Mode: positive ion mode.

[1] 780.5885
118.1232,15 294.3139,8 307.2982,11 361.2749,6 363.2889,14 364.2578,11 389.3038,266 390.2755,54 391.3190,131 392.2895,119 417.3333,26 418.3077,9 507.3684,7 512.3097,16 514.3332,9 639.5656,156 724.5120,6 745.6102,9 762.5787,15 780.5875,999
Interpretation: A weak lead: PE O-40:5, C45H82NO7P, [M+H]+. tR 448 s.
Fragment ions: 118.1232: C6H16NO+ | 307.2982: C21H39O+ | 363.2889: C23H39O3+ | 364.2578: C18H39NO4P+ | 389.3038: C25H41O3+ | 390.2755: C20H41NO4P+ | 391.3190: C25H43O3+ | 392.2895: C20H43NO4P+ | 417.3333: C27H45O3+ | 512.3097: C27H47NO6P+ | 762.5787: C45H81NO6P+ (H2O lost) | 780.5875: C45H83NO7P+ precursor

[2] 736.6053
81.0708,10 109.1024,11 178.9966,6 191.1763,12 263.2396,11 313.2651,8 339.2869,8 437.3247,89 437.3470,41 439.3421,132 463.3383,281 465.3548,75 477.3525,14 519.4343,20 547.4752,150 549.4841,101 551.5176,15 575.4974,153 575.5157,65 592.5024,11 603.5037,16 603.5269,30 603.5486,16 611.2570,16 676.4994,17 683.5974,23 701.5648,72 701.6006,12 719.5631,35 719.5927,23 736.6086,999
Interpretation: Best ion formula, uncertain: C44H82NO7+. tR 469 s.
Possible structures for C44H78O7 [M+NH4]+ (probability): CCC=CCCCCOC(CCCCC(=O)OCC(CO)COC(=O)CCCCCCCC=CCC=CCCCCC)OCCCCC=CCC: 15% | CCCCCC=CCC=CCCCCCCCC(=O)OCC(CO)COC(=O)CCC(OCCC=CCCCCC)OCCC=CCCCCC: 13% | none of these: 72%
Fragment ions: 437.3247: C26H45O5+ | 437.3470: C23H49O7+ | 439.3421: C26H47O5+ | 463.3383: C28H47O5+ | 465.3548: C28H49O5+ | 547.4752: C35H63O4+ | 549.4841: C35H65O4+ | 575.5157: C41H67O+ | 603.5486: C43H71O+ | 736.6086: C44H82NO7+ precursor

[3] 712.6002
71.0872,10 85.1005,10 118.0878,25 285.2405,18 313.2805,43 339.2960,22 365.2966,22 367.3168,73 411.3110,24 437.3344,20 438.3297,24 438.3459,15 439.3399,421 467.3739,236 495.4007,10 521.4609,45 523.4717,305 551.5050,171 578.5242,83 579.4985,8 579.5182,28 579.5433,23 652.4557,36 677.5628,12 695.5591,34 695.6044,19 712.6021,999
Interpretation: Best ion formula, uncertain: C42H82NO7+. tR 473 s.
Fragment ions: 285.2405: C17H33O3+ | 411.3110: C24H43O5+ | 439.3399: C26H47O5+ | 467.3739: C28H51O5+ | 523.4717: C33H63O4+ | 551.5050: C35H67O4+ | 712.6021: C42H82NO7+ precursor

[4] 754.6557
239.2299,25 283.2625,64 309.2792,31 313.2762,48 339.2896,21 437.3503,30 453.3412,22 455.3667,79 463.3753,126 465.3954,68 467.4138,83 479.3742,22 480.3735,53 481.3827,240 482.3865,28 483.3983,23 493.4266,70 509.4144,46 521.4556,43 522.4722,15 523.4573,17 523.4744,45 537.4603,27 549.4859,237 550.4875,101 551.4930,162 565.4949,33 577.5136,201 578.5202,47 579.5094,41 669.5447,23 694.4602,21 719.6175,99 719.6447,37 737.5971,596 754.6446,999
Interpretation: Best ion formula, uncertain: C45H88NO7+. A better scan would help confirm this. tR 484 s.

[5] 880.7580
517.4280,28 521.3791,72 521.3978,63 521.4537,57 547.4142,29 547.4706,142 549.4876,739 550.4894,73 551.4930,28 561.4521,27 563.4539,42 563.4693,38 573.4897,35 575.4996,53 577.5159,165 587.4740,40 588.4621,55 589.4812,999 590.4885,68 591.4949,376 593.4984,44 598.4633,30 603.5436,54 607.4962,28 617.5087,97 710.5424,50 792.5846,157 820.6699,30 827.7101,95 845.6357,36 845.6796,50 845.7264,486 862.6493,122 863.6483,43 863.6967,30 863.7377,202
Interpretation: Best ion formula, uncertain: C53H102NO8+. Likely class: Glycerolipids. tR 491 s.
Fragment ions: 521.4537: C33H61O4+ | 547.4706: C35H63O4+ | 549.4876: C35H65O4+ | 575.4996: C37H67O4+ | 577.5159: C37H69O4+ | 591.4949: C37H67O5+ | 827.7101: C53H95O6+ (2 H2O + NH3 lost) | 845.7264: C53H97O7+ (H2O + NH3 lost) | 863.7377: C53H99O8+ (NH3 lost)

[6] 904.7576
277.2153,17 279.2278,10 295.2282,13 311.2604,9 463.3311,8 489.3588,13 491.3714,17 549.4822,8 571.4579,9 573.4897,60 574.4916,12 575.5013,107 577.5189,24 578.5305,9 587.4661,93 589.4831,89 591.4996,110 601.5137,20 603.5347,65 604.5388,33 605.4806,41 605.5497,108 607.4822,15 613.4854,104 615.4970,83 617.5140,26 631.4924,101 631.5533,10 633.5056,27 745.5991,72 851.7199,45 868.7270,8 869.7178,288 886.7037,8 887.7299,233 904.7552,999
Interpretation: Best ion formula, uncertain: C55H102NO8+. tR 497 s.
Fragment ions: 277.2153: C18H29O2+ | 295.2282: C18H31O3+ | 489.3588: C30H49O5+ | 491.3714: C30H51O5+ | 573.4897: C37H65O4+ | 575.5013: C37H67O4+ | 577.5189: C37H69O4+ | 587.4661: C37H63O5+ | 589.4831: C37H65O5+ | 591.4996: C37H67O5+ | 601.5137: C39H69O4+ | 603.5347: C39H71O4+ | 604.5388: C39H72O4+• | 605.4806: C37H65O6+ | 605.5497: C39H73O4+ | 615.4970: C39H67O5+ | 617.5140: C39H69O5+ | 631.4924: C39H67O6+ | 633.5056: C39H69O6+ | 745.5991: C46H81O7+ | 851.7199: C51H97NO8+• | 869.7178: C55H97O7+ (H2O + NH3 lost) | 887.7299: C55H99O8+ (NH3 lost) | 904.7552: C55H102NO8+ precursor

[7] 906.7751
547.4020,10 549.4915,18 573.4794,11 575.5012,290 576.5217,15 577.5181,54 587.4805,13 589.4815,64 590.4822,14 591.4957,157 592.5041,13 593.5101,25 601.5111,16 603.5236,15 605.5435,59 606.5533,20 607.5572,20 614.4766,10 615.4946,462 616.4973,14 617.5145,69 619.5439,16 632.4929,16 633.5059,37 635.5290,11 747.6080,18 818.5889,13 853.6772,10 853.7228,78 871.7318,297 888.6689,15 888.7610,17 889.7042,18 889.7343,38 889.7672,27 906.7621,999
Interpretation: The ion is C55H104NO8+. Likely class: Glycerolipids. tR 497 s.
Fragment ions: 575.5012: C37H67O4+ | 577.5181: C37H69O4+ | 589.4815: C37H65O5+ | 591.4957: C37H67O5+ | 593.5101: C37H69O5+ | 617.5145: C39H69O5+ | 633.5059: C39H69O6+ | 853.7228: C55H97O6+ (2 H2O + NH3 lost) | 871.7318: C55H99O7+ (H2O + NH3 lost)

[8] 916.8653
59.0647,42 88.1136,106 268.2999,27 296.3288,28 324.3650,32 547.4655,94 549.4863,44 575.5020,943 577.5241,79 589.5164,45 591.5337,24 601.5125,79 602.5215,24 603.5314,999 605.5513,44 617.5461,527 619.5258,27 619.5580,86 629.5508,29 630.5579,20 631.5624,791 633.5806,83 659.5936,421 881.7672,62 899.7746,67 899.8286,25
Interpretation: Best ion formula, uncertain: C59H114NO5+. Likely class: Glycerolipids. tR 682 s.
Fragment ions: 549.4863: C35H65O4+ | 575.5020: C37H67O4+ | 589.5164: C38H69O4+ | 603.5314: C39H71O4+ | 605.5513: C39H73O4+ | 617.5461: C40H73O4+ | 631.5624: C41H75O4+ | 633.5806: C41H77O4+ | 659.5936: C43H79O4+

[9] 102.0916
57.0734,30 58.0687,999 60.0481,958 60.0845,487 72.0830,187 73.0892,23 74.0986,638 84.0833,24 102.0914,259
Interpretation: Best ion formula, uncertain: C5H12NO+. tR 683 s.

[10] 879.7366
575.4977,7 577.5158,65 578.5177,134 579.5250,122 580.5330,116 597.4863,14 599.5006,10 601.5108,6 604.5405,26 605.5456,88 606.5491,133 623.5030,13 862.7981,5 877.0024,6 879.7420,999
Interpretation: Best ion formula, uncertain: C55H100NaO6+. The call may need more than this one scan. tR 697 s.

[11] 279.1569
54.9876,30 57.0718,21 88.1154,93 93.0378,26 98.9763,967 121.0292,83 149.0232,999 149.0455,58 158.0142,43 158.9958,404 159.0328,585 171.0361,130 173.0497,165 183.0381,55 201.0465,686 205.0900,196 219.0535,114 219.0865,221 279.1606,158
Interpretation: Reads as calcium adduct ion (CaC10H27N2O4+). tR 726 s.

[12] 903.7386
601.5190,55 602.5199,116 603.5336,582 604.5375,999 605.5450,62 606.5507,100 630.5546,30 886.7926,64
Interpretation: Best ion formula, uncertain: C57H100NaO6+. tR 737 s.

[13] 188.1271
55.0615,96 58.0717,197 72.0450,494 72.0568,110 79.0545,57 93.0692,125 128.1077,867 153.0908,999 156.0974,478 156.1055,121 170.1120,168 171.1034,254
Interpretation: Tentative formulas, best first: C9H18NO3+ (score 0.84, explains 57%). Top candidate: [M+H]+ of C9H17NO3. Under C9H18NO3+: main product ions: 153.0908 C9H13O2+, 128.1077 C7H14NO+, 93.0692 C7H9+, 79.0545 C6H7+, 72.0450 C3H6NO+. Neutral losses: H2O + NH3 to 153.0908, C2H4O2 to 128.1077. tR 1079 s.

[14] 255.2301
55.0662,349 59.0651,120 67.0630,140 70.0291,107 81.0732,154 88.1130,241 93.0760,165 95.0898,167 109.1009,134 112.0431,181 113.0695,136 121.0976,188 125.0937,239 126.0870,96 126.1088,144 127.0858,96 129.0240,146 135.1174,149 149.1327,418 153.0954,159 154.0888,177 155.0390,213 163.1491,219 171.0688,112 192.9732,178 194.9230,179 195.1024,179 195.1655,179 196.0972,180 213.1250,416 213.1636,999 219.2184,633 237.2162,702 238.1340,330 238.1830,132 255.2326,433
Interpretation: Best ion formula, uncertain: C16H31O2+. A better scan would help confirm this. Much of the strong signal is not assigned to this ion. tR 1079 s.

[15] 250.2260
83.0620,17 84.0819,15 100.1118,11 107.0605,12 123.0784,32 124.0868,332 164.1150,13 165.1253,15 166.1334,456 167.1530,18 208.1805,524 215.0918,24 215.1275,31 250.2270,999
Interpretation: Likely formula C15H27N3 ([M+H]+, ion C15H28N3+). tR 1083 s.
Fragment ions: 124.0868: C6H10N3+ | 166.1334: C9H16N3+ (C6H12 lost) | 208.1805: C12H22N3+ (C3H6 lost) | 250.2270: C15H28N3+ precursor

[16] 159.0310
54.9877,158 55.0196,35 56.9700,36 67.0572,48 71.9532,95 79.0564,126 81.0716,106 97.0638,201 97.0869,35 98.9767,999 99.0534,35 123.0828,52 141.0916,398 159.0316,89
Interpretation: Reads as inorganic or metal-containing ion. A better scan would help confirm this. tR 1086 s.

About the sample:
Organism: Homo sapiens
Run details: treatment: vehicle control (untreated); material: white adipose tissue; method: positive ion mode
Title: Metabolomics Workbench ST000675 - GNPS - Effects of rosiglitazone treatment on lipid composition
Accession: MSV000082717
